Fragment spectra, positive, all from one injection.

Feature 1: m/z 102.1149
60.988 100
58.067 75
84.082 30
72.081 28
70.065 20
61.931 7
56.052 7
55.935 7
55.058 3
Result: Small ions: 72.081 C4H10N+. Retention 67 s.

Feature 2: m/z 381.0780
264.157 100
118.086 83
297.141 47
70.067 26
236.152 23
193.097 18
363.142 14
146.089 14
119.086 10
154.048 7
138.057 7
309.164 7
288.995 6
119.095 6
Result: Small ions: 119.086 C9H11+, 118.086 C5H12NO2+. Retention 80 s.

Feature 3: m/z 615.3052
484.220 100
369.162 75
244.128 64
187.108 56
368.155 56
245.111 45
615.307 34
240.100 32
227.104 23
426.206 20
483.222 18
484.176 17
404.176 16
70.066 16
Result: Small ions: 70.066 C4H8N+. Commonly read as 70.066 (proline immonium), though other structures fit. Retention 102 s.

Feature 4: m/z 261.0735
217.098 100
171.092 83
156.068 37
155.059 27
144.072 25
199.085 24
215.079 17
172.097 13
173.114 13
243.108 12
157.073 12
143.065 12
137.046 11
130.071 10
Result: Ion formula probably C9H18KO6+. Another ion of the same compound would help confirm this. Some main peaks are unassigned, so the spectrum may be mixed. Retention 103 s.

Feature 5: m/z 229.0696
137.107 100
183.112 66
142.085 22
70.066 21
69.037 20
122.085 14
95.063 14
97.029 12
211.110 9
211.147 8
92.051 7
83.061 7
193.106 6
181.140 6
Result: Small ions: 83.061 C4H7N2+, 70.066 C4H8N+. Commonly read as 70.066 (proline immonium), though other structures fit. Retention 102 s.

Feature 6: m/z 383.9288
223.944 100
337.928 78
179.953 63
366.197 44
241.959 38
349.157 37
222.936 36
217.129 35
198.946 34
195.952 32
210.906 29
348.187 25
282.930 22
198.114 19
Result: No confident match or formula. Retention 73 s.

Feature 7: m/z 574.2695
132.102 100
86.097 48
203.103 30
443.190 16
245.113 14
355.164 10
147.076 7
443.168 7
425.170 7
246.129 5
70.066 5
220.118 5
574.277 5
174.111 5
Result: Small ions: 147.076 C5H11N2O3+, 86.097 C5H12N+, 70.066 C4H8N+. Commonly read as 86.097 (leucine or isoleucine immonium), though other structures fit. Retention 100 s.

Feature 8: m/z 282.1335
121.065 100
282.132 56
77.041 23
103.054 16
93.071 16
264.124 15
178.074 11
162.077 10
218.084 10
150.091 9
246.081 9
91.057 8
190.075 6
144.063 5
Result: Neutral losses: H2O to 264.124. Small ions: 103.054 C8H7+, 93.071 C7H9+. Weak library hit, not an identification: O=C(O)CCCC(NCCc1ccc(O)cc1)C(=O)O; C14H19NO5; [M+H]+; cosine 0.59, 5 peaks. Retention 88 s.

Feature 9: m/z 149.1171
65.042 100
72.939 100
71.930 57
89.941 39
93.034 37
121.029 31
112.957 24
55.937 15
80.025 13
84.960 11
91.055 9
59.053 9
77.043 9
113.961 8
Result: Ion formula probably C7H17O3+. The call may need more than this one scan. Some main peaks are unassigned, so the spectrum may be mixed. Retention 54 s.

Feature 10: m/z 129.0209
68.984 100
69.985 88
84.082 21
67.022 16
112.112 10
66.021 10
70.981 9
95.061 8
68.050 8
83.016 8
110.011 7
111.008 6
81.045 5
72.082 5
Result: Small ions: 81.045 C4H5N2+, 68.050 C4H6N+. Retention 72 s.

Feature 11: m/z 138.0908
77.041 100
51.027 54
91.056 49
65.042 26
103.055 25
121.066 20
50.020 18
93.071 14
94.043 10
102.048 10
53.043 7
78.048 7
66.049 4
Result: Ion formula C8H12NO+; adduct and structure open. Another ion of the same compound would help confirm this. Some main peaks are unassigned, so the spectrum may be mixed. Retention 89 s.

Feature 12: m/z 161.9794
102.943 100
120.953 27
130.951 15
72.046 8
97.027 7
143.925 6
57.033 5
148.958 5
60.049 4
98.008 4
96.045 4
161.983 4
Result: Likely inorganic or metal-containing ion. Estimated probability 0.80. Retention 76 s.

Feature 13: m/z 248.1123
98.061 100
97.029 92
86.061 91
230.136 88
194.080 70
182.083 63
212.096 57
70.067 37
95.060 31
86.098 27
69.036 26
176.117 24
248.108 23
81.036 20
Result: Ion formula probably C10H18NO6+. Retention 97 s.

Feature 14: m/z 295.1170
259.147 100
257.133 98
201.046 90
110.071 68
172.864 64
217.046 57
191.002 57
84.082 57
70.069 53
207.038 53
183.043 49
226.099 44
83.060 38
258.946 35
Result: Small ions: 84.082 C5H10N+, 83.060 C4H7N2+. Commonly read as 84.082 (lysine or pipecolate immonium), though other structures fit. Retention 67 s.

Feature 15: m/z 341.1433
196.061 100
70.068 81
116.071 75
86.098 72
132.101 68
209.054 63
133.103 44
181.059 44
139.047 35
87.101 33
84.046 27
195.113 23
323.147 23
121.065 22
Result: Small ions: 116.071 C5H10NO2+, 86.098 C5H12N+, 84.046 C4H6NO+. Commonly read as 86.098 (leucine or isoleucine immonium), 84.046 (glutamate or glutamine fragment), though other structures fit. Retention 102 s.

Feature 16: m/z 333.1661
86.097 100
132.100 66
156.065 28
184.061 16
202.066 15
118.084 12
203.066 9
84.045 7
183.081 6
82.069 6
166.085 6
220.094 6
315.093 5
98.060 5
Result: Small ions: 86.097 C5H12N+, 84.045 C4H6NO+. Commonly read as 86.097 (leucine or isoleucine immonium), though other structures fit. Retention 101 s.

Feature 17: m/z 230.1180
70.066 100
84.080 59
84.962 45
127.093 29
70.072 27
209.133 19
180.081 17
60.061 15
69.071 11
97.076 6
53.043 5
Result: Ion formula probably C14H16NO2+. Estimated probability 0.51. Retention 68 s.
Assigned peaks: m/z 180.081 C13H10N+ (loss of CH6O2) | m/z 84.080 C5H10N+ | m/z 70.066 C4H8N+ | m/z 69.071 C5H9+

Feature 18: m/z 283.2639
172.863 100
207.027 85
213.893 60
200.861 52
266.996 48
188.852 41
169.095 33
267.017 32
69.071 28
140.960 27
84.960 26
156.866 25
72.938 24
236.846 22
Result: Ion formula probably C18H35O2+. The call may need more than this one scan. Some main peaks are unassigned, so the spectrum may be mixed. Retention 64 s.

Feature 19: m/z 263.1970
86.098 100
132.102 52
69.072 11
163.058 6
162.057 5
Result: Ion formula probably C12H27N2O4+. Another ion of the same compound would help confirm this. Some main peaks are unassigned, so the spectrum may be mixed. Retention 96 s.

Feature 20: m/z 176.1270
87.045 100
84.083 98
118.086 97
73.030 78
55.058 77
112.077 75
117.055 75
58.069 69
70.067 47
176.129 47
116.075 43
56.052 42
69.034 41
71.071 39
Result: Likely formula C8H17NO3 ([M+H]+, ion C8H18NO3+). Some main peaks are unassigned, so the spectrum may be mixed. Retention 81 s.

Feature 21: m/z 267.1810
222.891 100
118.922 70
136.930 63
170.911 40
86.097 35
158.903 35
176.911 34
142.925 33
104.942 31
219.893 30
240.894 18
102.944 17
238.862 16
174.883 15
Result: Small ions: 86.097 C5H12N+. Commonly read as 86.097 (leucine or isoleucine immonium), though other structures fit. Retention 75 s.

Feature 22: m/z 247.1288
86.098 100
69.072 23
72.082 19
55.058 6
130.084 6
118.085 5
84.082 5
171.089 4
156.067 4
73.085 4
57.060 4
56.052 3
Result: Ion formula C10H19N2O5+; adduct and structure open. A better scan would help confirm this. Some main peaks are unassigned, so the spectrum may be mixed. Retention 88 s.

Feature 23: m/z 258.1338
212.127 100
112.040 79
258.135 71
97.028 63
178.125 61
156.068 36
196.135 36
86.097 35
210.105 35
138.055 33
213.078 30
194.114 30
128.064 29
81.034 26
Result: Ion formula probably C12H20NO5+. May be an in-source fragment. Retention 98 s.

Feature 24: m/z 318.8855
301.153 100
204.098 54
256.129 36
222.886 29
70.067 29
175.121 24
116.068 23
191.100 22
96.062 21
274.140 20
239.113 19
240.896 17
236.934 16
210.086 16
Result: Not annotated. Retention 75 s.

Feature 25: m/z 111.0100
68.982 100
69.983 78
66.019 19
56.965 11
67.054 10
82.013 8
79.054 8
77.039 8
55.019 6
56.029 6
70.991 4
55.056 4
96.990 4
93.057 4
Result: Likely inorganic or metal-containing ion. Estimated probability 0.80. Retention 72 s.

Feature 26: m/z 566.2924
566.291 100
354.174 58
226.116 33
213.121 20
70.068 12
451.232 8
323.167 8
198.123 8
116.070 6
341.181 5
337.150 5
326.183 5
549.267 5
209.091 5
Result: Small ions: 116.070 C5H10NO2+. Retention 98 s.

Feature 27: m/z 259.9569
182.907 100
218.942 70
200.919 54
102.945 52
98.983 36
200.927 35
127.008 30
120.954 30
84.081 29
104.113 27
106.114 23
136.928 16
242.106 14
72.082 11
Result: No annotation. Retention 76 s.

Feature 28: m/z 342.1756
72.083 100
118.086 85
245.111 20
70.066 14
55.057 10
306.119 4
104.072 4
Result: Small ions: 118.086 C5H12NO2+, 70.066 C4H8N+. Retention 82 s.

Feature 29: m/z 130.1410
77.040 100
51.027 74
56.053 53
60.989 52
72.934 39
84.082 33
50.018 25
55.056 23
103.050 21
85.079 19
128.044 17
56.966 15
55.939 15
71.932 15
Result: No annotation. Retention 68 s.

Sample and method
Source given for the study: vinegar
Acquired on: Agilent 5977B,  TripleTOF5600
Material: commercial vinegar
Title: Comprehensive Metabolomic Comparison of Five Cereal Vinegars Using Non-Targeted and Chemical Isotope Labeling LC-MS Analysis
Keywords: GC-MS, LC-MS
